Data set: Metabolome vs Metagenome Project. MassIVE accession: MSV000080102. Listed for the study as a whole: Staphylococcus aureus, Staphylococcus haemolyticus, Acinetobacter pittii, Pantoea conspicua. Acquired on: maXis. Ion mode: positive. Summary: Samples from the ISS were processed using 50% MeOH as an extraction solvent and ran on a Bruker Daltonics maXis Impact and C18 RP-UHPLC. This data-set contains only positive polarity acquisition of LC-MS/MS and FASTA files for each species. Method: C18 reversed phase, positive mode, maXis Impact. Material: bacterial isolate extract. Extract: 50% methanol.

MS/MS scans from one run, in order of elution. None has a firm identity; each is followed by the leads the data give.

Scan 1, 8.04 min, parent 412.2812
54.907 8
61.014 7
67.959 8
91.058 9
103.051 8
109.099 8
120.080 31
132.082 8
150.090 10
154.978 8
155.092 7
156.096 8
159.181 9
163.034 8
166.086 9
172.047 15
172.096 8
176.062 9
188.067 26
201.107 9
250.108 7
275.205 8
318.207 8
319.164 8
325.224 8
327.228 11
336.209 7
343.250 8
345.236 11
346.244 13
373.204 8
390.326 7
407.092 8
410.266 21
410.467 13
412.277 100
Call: By mass alone: 155.092 C6H11N4O+, 120.080 C8H10N+.

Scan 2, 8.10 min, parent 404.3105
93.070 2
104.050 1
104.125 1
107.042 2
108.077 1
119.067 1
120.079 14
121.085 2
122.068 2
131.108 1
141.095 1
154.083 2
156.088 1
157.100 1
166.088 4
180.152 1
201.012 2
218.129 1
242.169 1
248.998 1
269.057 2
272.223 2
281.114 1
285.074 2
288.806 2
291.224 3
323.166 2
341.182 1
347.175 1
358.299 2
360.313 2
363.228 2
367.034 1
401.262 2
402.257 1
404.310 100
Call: By mass alone: 157.100 C12H13+, 104.050 C7H6N+, 93.070 C7H9+.

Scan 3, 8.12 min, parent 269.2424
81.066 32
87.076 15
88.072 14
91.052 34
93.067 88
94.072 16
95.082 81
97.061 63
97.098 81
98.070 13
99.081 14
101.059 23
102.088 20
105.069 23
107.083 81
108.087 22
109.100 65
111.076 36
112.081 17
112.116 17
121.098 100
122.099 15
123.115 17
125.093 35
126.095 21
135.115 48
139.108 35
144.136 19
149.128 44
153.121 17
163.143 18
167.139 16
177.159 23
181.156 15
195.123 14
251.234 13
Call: By mass alone: 98.070 C4H8N3+.

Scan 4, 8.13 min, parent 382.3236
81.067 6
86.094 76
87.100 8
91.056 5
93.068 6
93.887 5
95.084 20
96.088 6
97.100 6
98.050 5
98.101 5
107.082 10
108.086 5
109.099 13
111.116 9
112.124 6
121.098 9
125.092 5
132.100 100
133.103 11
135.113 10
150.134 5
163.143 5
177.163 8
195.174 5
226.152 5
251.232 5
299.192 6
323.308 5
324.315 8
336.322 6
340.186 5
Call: By mass alone: 163.143 C7H19N2O2+, 111.116 C8H15+.

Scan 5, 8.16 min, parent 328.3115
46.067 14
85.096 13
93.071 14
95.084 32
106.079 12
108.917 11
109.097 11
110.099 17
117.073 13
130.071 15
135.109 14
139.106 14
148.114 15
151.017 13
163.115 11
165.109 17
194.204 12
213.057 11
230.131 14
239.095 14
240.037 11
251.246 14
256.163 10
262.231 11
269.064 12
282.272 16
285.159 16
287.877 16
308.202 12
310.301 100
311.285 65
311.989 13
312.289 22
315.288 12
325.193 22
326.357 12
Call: Losses from the precursor: NH3 to 311.285, H2O to 310.301.

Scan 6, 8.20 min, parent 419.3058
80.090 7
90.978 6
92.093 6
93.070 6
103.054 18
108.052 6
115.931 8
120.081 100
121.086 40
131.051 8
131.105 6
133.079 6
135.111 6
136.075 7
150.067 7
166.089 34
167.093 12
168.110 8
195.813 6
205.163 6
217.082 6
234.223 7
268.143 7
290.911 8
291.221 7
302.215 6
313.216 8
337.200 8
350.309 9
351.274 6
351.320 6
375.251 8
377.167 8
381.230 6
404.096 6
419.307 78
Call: By mass alone: 120.081 C8H10N+, 103.054 C8H7+, 93.070 C7H9+.

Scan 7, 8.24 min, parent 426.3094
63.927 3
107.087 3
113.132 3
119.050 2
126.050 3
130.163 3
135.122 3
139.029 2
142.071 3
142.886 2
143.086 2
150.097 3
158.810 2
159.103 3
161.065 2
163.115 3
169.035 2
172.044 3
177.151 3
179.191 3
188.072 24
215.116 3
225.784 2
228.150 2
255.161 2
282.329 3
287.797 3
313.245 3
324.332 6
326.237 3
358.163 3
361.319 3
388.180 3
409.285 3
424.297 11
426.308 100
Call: By mass alone: 143.086 C11H11+, 113.132 C8H17+.

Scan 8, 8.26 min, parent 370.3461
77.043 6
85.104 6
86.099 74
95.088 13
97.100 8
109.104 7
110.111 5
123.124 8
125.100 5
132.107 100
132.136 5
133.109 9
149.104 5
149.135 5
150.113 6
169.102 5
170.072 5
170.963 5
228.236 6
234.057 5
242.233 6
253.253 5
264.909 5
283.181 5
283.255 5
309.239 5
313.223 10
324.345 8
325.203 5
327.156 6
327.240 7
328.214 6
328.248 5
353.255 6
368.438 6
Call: By mass alone: 169.102 C13H13+, 150.113 C6H16NO3+.

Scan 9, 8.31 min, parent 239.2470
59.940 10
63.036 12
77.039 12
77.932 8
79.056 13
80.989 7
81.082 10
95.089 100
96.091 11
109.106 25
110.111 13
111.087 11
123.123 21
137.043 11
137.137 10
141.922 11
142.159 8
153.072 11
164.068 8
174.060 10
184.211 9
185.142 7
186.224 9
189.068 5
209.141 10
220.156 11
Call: By mass alone: 142.159 C9H20N+.

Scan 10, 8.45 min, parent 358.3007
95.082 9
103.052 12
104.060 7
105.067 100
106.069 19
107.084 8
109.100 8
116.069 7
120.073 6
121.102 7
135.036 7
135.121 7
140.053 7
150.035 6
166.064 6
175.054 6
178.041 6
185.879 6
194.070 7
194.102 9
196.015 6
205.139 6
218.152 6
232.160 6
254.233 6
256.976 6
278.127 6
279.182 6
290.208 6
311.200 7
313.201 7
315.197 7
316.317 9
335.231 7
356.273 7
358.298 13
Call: By mass alone: 121.102 C9H13+, 109.100 C8H13+.

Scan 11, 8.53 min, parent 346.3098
97.125 5
102.091 5 C5H12NO+
103.059 9
105.070 100 C8H9+
106.072 13
122.032 4
122.096 18 C8H12N+
127.079 6
144.094 6
159.116 6 C12H15+
163.113 6
173.024 5
186.191 4
189.167 4
196.140 4
204.137 4 C13H18NO+
217.122 5
224.236 5 C15H30N+
225.097 5
242.255 9
261.821 5
305.243 4
339.300 4
344.223 6
346.312 29 precursor
Call: Tentatively N-(2-phenylethyl)pentadecanamide, CCCCCCCCCCCCCCC(=O)NCCc1ccccc1 or a related isomer (C23H39NO, [M+H]+). (p = 0.58)

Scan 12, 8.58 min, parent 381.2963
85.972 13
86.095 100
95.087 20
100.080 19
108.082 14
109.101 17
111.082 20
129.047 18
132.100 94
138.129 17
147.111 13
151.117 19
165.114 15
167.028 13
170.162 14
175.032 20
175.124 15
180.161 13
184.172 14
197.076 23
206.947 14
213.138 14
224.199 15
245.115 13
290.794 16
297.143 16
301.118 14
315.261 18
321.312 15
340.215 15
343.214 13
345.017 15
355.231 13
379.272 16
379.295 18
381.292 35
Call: By mass alone: 109.101 C8H13+, 86.095 C5H12N+.

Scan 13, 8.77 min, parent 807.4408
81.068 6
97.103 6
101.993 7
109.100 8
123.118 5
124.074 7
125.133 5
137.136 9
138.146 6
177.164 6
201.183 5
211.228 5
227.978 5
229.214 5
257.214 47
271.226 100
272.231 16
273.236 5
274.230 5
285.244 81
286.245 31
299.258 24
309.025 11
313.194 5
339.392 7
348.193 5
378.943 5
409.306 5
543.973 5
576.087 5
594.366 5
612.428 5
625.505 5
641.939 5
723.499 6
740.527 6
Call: By mass alone: 125.133 C9H17+, 109.100 C8H13+.

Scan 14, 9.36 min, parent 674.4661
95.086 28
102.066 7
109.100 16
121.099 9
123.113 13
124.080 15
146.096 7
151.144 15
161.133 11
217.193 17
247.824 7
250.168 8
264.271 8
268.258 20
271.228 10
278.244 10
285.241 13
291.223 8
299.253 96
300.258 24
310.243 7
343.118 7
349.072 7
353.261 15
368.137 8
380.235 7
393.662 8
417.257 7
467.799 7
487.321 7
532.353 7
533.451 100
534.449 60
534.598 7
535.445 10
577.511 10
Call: By mass alone: 161.133 C12H17+, 146.096 C10H12N+, 109.100 C8H13+, 102.066 C3H8N3O+, 95.086 C7H11+.

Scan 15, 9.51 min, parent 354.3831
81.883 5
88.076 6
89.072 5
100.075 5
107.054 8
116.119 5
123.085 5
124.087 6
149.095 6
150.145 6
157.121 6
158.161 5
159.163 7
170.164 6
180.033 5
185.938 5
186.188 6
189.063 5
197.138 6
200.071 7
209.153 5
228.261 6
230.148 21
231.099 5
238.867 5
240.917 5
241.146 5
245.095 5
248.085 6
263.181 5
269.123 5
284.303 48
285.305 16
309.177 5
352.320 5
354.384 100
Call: By mass alone: 170.164 C9H20N3+, 89.072 C3H9N2O+, 88.076 C4H10NO+.
